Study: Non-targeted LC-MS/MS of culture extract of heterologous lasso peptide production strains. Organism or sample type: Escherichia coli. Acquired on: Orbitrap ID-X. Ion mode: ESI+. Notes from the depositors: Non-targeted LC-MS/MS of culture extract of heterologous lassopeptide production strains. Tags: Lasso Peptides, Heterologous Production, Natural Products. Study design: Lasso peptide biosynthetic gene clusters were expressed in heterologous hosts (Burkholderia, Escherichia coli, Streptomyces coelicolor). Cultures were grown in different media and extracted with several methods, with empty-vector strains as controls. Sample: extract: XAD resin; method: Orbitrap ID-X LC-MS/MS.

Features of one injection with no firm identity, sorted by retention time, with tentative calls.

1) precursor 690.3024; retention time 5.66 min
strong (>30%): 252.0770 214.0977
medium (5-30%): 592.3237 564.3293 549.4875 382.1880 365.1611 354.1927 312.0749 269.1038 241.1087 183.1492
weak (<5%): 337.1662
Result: Neutral losses: H3PO4 to 592.3237. Candidate ion formulas, none certain: C38H48N3O5S2+ 0.16.

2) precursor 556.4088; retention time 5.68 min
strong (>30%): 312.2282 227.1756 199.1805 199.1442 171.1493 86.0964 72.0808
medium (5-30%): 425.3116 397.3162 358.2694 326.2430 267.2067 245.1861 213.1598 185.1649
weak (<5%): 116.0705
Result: Tentatively CCC(C)C(NC(=O)C(CC(C)C)NC(=O)C(NC(=O)C(N)C(C)C)C(C)C)C(=O)NC(CC(C)C)C(=O)O or a related isomer (C28H53N5O6, [M+H]+). Estimated probability 0.51.
Peaks:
- 72.0808 = C4H10N+
- 86.0964 = C5H12N+
- 116.0705 = C5H10NO2+
- 171.1493 = C9H19N2O+
- 185.1649 = C10H21N2O+
- 199.1442 = C10H19N2O2+
- 199.1805 = C11H23N2O+
- 213.1598 = C11H21N2O2+
- 227.1756 = C12H23N2O2+
- 245.1861 = C12H25N2O3+
- 267.2067 = C15H27N2O2+
- 312.2282 = C16H30N3O3+
- 326.2430 = C17H32N3O3+
- 358.2694 = C18H36N3O4+
- 397.3162 = C21H41N4O3+
- 425.3116 = C22H41N4O4+

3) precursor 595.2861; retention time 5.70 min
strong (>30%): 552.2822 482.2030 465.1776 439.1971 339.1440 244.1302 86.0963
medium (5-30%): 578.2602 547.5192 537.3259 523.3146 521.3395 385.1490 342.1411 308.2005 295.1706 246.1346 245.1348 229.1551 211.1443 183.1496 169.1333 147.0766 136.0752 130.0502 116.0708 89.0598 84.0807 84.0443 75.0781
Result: Ion C28H40N6NaO7+, likely [M+Na]+ of C28H40N6O7; structure open. Another ion of the same compound would help confirm this. Estimated probability 0.85.
Peaks:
- 84.0443 = C4H6NO+
- 84.0807 = C5H10N+
- 86.0963 = C5H12N+
- 116.0708 = C5H10NO2+
- 130.0502 = C5H8NO3+
- 136.0752 = C8H10NO+
- 147.0766 = C5H11N2O3+
- 169.1333 = C9H17N2O+
- 183.1496 = C10H19N2O+
- 211.1443 = C11H19N2O2+
- 229.1551 = C11H21N2O3+
- 295.1706 = C20H23O2+
- 308.2005 = C21H26NO+
- 578.2602 = C28H37N5NaO7+ (loss of NH3)

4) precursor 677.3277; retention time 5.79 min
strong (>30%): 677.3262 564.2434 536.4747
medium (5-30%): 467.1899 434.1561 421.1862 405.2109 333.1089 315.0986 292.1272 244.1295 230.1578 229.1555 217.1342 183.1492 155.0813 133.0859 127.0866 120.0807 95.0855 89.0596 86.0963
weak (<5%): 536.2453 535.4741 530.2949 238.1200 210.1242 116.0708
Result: Low-mass fragments fit 127.0866 C6H11N2O+, 120.0807 C8H10N+, 116.0708 C5H10NO2+, 95.0855 C7H11+, 89.0596 C4H9O2+, 86.0963 C5H12N+.

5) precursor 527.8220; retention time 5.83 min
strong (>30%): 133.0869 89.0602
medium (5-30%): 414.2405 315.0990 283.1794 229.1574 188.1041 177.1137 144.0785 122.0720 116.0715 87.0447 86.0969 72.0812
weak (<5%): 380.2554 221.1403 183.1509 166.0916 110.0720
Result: Low-mass fragments fit 89.0602 C4H9O2+, 87.0447 C4H7O2+, 86.0969 C5H12N+, 72.0812 C4H10N+.

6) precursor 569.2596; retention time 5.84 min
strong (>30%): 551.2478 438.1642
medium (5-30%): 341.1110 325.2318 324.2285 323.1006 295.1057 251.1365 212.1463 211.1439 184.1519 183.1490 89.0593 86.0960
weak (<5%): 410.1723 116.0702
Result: Neutral losses: H2O to 551.2478. Low-mass fragments fit 89.0593 C4H9O2+, 86.0960 C5H12N+.

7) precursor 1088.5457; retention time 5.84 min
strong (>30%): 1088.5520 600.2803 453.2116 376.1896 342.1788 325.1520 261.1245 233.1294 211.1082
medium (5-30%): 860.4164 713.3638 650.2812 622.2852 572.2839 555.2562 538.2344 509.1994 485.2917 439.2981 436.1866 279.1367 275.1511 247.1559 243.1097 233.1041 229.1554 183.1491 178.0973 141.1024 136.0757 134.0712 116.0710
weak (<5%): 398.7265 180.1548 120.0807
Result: Ion formula probably C53H74N11O14+. Estimated probability 0.51.
Peaks:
- 116.0710 = C5H10NO2+
- 120.0807 = C8H10N+
- 134.0712 = C7H8N3+
- 136.0757 = C8H10NO+
- 141.1024 = C7H13N2O+
- 178.0973 = C9H12N3O+
- 183.1491 = C10H19N2O+
- 211.1082 = C10H15N2O3+
- 229.1554 = C11H21N2O3+
- 233.1041 = C11H13N4O2+
- 233.1294 = C13H17N2O2+
- 247.1559 = C13H19N4O+
- 261.1245 = C14H17N2O3+
- 275.1511 = C14H19N4O2+
- 1088.5520 = C53H74N11O14+ precursor

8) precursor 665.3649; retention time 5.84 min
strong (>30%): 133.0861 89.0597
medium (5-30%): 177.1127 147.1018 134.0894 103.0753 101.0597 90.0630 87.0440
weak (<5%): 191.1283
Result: Tentatively CCC(C)C(NC(=O)C1CCCN1C(=O)C(Cc1ccccc1)NC(=O)C1CCCN1C(=O)CN)C(=O)NC(CC(C)C)C(=O)O or a related isomer (C33H50N6O7, [M+Na]+). Another ion of the same compound would help confirm this. Estimated probability 0.51.
Peaks:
- 87.0440 = C4H7O2+
- 101.0597 = C5H9O2+
- 103.0753 = C5H11O2+
- 147.1018 = C7H15O3+

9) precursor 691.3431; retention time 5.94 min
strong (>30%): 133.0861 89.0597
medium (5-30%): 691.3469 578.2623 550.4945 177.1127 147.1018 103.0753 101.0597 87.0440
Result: Low-mass fragments fit 147.1018 C7H15O3+, 103.0753 C5H11O2+, 101.0597 C5H9O2+, 89.0597 C4H9O2+, 87.0440 C4H7O2+.

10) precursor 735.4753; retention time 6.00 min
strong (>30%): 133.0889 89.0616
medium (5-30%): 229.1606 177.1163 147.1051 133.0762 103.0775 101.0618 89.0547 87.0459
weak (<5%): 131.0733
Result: Ion formula probably C34H71O16+. Another ion of the same compound would help confirm this. Some main peaks are unassigned, so the spectrum may be mixed.

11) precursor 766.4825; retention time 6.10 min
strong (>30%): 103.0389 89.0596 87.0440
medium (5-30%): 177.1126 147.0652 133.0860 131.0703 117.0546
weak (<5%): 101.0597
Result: Tentatively CC(C)(C)OC(=O)COCCOCCOCCOCCOCCOCCOCCOCCOCCOCCOCCOCCOCCOCCO (C34H68O17, [M+NH4]+). Estimated probability 0.52.
Candidates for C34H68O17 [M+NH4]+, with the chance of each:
- CC(C)(C)OC(=O)COCCOCCOCCOCCOCCOCCOCCOCCOCCOCCOCCOCCOCCOCCO, p=52%
- something else, p=48%
Peaks:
- 87.0440 = C4H7O2+
- 89.0596 = C4H9O2+
- 101.0597 = C5H9O2+
- 103.0389 = C4H7O3+
- 117.0546 = C5H9O3+
- 131.0703 = C6H11O3+
- 147.0652 = C6H11O4+
- 177.1126 = C8H17O4+

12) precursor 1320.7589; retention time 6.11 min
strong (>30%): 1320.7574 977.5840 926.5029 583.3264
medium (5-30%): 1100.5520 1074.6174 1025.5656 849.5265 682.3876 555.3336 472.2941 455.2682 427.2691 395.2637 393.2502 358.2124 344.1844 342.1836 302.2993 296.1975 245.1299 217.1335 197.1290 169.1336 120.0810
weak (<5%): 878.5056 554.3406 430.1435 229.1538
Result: Low-mass fragments fit 169.1336 C9H17N2O+, 120.0810 C8H10N+.

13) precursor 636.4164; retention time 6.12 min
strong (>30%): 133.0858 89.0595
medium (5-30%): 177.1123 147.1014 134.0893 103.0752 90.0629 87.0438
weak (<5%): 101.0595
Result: Ion C28H62NO14+, likely [M+NH4]+ of C28H58O14; structure open. A better scan would help confirm this. Estimated probability 0.85.
Candidates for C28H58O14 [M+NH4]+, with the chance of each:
- CCOCCOCCOCCOCCOCCOCCOCCOCCOCCOCCOCCOCCOCCO, p=16%
- OCCOCCOCCOCCOCCOCCOCCCCOCCOCCOCCOCCOCCOCCO (in silico), p=11%
- something else, p=73%
Peaks:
- 87.0438 = C4H7O2+
- 89.0595 = C4H9O2+
- 101.0595 = C5H9O2+
- 103.0752 = C5H11O2+
- 147.1014 = C7H15O3+
- 177.1123 = C8H17O4+

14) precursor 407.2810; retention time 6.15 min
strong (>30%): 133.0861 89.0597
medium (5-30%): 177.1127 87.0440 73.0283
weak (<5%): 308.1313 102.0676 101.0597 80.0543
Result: Candidate ion formulas, none certain: C24H39O5+ 0.52. If C24H39O5+: main product ions: 101.0597 C5H9O2+, 87.0440 C4H7O2+, 73.0283 C3H5O2+.

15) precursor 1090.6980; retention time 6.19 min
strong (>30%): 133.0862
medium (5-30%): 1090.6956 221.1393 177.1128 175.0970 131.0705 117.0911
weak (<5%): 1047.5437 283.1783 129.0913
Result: Low-mass fragments fit 131.0705 C6H11O3+, 117.0911 C6H13O2+.

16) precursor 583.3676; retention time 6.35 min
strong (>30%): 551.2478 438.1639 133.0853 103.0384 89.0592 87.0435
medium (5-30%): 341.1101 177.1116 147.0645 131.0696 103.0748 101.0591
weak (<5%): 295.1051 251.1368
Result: Low-mass fragments fit 103.0384 C4H7O3+, 89.0592 C4H9O2+, 87.0435 C4H7O2+.
